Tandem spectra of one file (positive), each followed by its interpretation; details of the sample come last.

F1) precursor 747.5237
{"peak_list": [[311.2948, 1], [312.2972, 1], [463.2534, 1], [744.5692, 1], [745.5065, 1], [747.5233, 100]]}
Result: Best ion formula, uncertain: C38H76NaO12+. A better scan would help confirm this. RT 7.9 min.

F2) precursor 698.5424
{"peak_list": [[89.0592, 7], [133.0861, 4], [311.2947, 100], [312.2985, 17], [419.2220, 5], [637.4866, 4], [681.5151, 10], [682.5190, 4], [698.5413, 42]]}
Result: Likely CCCCCCCCCCCCCCCCCC(=O)OCCOCCOCCOCCOCCOCCOCCOCCOCCO or a close isomer (C36H72O11, [M+NH4]+). Likely class: Fatty Acyls. RT 7.9 min.
Annotated peaks: 89.0592 C4H9O2+; 133.0861 C6H13O3+; 311.2947 C20H39O2+; 637.4866 C34H69O10+ (C2H7NO lost); 681.5151 C36H73O11+ (NH3 lost); 698.5413 precursor
Chance of each structure for C36H72O11 [M+NH4]+: CCCCCCCCCCCCCCCCCC(=O)OCCOCCOCCOCCOCCOCCOCCOCCOCCO: 0.70; not listed: 0.30

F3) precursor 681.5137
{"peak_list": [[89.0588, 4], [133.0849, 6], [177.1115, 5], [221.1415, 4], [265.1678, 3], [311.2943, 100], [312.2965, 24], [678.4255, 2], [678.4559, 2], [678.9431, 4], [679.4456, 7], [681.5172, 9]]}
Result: C36H73O11+; most likely C36H72O11 as [M+H]+. No structure assigned. A better scan would help confirm this. RT 7.9 min.
Annotated peaks: 133.0849 C6H13O3+; 177.1115 C8H17O4+; 311.2943 C20H39O2+; 681.5172 precursor
Chance of each structure for C36H72O11 [M+H]+: CCCCCCCCCCCCCCCCCC(=O)OCCOCCOCCOCCOCCOCCOCCOCCOCCO: 0.28; not listed: 0.72

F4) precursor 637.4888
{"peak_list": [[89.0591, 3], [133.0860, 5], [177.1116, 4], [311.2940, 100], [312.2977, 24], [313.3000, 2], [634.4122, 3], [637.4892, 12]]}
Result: [M+H]+ of C34H68O10; a weak lead is CCCCCCCCCCCCCCCCCC(=O)OCCOCCOCCOCCOCCOCCOCCOCCO or something close to it. RT 7.9 min.
Annotated peaks: 311.2940 C20H39O2+; 637.4892 precursor
Chance of each structure for C34H68O10 [M+H]+: CCCCCCCCCCCCCCCCCC(=O)OCCOCCOCCOCCOCCOCCOCCOCCO: 0.64; not listed: 0.36

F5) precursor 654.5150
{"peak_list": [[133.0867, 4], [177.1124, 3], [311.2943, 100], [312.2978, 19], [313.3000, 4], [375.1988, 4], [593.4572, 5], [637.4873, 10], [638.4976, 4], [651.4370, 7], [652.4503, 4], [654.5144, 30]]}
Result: Likely CCCCCCCCCCCCCCCCCC(=O)OCCOCCOCCOCCOCCOCCOCCOCCO or a close isomer (C34H68O10, [M+NH4]+). Likely class: Fatty Acyls. RT 7.9 min.
Annotated peaks: 311.2943 C20H39O2+; 637.4873 C34H69O10+ (NH3 lost); 654.5144 precursor
Chance of each structure for C34H68O10 [M+NH4]+: CCCCCCCCCCCCCCCCCC(=O)OCCOCCOCCOCCOCCOCCOCCOCCO: 0.72; not listed: 0.28

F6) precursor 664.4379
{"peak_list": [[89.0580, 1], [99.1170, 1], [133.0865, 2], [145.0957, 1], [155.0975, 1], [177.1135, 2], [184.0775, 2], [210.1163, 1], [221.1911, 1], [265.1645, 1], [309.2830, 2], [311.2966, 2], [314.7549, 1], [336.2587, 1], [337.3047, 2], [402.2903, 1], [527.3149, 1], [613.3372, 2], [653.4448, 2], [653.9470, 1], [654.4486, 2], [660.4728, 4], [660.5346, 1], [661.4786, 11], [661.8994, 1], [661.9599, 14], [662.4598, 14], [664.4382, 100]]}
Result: Small ions: 133.0865 C6H13O3+, 99.1170 C7H15+. RT 8.0 min.

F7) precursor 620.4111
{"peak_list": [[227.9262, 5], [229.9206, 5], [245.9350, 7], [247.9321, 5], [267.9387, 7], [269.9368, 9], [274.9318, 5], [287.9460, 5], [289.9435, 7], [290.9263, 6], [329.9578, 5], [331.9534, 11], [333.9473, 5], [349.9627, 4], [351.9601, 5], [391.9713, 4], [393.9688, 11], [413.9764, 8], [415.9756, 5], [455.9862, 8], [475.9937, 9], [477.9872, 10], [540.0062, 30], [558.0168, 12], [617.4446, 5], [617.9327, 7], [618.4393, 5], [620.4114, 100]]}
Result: No confident match or formula. RT 8.0 min.

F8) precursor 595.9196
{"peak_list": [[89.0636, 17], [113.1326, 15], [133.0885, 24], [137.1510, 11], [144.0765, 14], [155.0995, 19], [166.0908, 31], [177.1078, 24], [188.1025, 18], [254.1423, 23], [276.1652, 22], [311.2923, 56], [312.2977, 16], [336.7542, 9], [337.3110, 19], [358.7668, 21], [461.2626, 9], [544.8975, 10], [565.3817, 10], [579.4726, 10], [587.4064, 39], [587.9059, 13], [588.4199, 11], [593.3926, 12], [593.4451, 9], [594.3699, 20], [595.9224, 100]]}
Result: Small ions: 144.0765 C5H10N3O2+, 113.1326 C8H17+. RT 8.0 min.
